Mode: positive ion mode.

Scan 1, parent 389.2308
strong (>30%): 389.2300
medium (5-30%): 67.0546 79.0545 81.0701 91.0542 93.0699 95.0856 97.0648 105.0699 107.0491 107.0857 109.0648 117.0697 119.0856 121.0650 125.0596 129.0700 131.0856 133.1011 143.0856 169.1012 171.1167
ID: Ion formula probably C21H34NaO5+. A better scan would help confirm this. tR 4.4 min.
Peak assignments: 389.2300 = C21H34NaO5+ (precursor) | 171.1167 = C13H15+ | 169.1012 = C13H13+ | 143.0856 = C11H11+ | 133.1011 = C10H13+ | 131.0856 = C10H11+ | 129.0700 = C10H9+ | 125.0596 = C7H9O2+ | 121.0650 = C8H9O+ | 119.0856 = C9H11+ | 117.0697 = C9H9+ | 109.0648 = C7H9O+ | 107.0857 = C8H11+ | 107.0491 = C7H7O+ | 105.0699 = C8H9+ | 97.0648 = C6H9O+ | 95.0856 = C7H11+ | 93.0699 = C7H9+ | 91.0542 = C7H7+ | 81.0701 = C6H9+ | 79.0545 = C6H7+ | 67.0546 = C5H7+

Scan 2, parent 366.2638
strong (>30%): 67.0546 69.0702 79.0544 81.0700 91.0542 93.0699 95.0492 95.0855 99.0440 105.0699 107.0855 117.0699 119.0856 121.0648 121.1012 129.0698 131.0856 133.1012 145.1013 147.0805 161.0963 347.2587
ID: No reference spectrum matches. Candidate ion formulas, none certain: C21H36NO4+ (score 0.87, explains 95%). Under C21H36NO4+: fragment formulas: 161.0963 C11H13O+, 147.0805 C10H11O+, 145.1013 C11H13+, 133.1012 C10H13+, 131.0856 C10H11+, 129.0698 C10H9+, 121.1012 C9H13+, 121.0648 C8H9O+, 119.0856 C9H11+, 117.0699 C9H9+, 107.0855 C8H11+, 105.0699 C8H9+, 99.0440 C5H7O2+, 95.0855 C7H11+, 95.0492 C6H7O+, 93.0699 C7H9+, 91.0542 C7H7+, 81.0700 C6H9+, 79.0544 C6H7+, 69.0702 C5H9+, 67.0546 C5H7+. tR 4.5 min.

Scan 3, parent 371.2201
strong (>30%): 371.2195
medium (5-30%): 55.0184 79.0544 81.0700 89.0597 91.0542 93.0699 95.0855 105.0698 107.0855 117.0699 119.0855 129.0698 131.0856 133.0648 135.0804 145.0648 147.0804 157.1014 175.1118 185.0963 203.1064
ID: Ion formula probably C21H32NaO4+. A better scan would help confirm this. tR 4.5 min.
Candidates for C21H32O4 [M+Na]+, with the chance of each: [10]-Gingerdione, CCCCCCCCCC(=O)CC(=O)CCc1ccc(O)c(OC)c1 0.08 | 6-hydroxy-1-(4-hydroxy-3-methoxyphenyl)tetradec-4-en-3-one, CCCCCCCCC(O)C=CC(=O)CCc1ccc(O)c(OC)c1 0.03 | not listed 0.89
Peak assignments: 371.2195 = C21H32NaO4+ (precursor) | 203.1064 = C13H15O2+ (C8H17NaO2 lost) | 185.0963 = C13H13O+ (C8H19NaO3 lost) | 175.1118 = C12H15O+ (C9H17NaO3 lost) | 157.1014 = C12H13+ | 147.0804 = C10H11O+ | 145.0648 = C10H9O+ | 135.0804 = C9H11O+ | 133.0648 = C9H9O+ | 131.0856 = C10H11+ | 129.0698 = C10H9+ | 119.0855 = C9H11+ | 117.0699 = C9H9+ | 107.0855 = C8H11+ | 105.0698 = C8H9+ | 95.0855 = C7H11+ | 93.0699 = C7H9+ | 91.0542 = C7H7+ | 81.0700 = C6H9+ | 79.0544 = C6H7+ | 55.0184 = C3H3O+

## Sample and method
Source given for the study: environmental samples
Instrument: Q Exactive
Preparation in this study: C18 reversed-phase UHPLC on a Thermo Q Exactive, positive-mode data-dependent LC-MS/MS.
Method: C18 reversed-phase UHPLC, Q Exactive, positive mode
Study: EMP 500 Metabolomics
MassIVE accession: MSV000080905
